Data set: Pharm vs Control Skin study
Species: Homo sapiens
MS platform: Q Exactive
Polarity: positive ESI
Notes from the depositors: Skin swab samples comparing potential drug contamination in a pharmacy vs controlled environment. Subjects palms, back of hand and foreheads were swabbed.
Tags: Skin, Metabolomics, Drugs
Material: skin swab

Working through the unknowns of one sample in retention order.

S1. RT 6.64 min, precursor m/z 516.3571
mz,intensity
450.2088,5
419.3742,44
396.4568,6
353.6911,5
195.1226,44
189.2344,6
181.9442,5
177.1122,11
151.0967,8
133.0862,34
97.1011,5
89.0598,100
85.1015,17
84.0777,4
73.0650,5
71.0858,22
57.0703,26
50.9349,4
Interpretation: [M+NH4]+ of C24H50O8S; a weak lead is CCCCCCCCCCCCCCCCOCCOCCOCCOCCOS(=O)(=O)O or something close to it. Estimated probability 0.64.
Peak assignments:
- 57.0703 C4H9+
- 71.0858 C5H11+
- 73.0650 C4H9O+
- 85.1015 C6H13+
- 89.0598 C4H9O2+
- 97.1011 C7H13+
- 133.0862 C6H13O3+
- 151.0967 C6H15O4+
- 177.1122 C8H17O4+
- 195.1226 C8H19O5+
- 419.3742 C24H51O5+ (H3NO3S lost)
Candidates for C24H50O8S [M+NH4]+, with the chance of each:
- 64% CCCCCCCCCCCCCCCCOCCOCCOCCOCCOS(=O)(=O)O
- 36% none of these

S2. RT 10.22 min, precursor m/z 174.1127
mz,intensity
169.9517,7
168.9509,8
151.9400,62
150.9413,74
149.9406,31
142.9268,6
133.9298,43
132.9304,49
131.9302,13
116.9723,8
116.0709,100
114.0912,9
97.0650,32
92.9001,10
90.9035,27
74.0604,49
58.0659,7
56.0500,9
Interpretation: Ion formula probably C8H16NO3+. Much of the strong signal is not assigned to this ion.

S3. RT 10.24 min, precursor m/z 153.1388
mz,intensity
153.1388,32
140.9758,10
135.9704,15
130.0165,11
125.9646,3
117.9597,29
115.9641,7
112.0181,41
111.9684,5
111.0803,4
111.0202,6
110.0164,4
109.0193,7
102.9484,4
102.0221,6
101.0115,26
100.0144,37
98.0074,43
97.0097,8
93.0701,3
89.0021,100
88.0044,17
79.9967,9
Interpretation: Ion formula probably C9H17N2+. This spectrum alone may not be enough to confirm it. Much of the strong signal is not assigned to this ion.
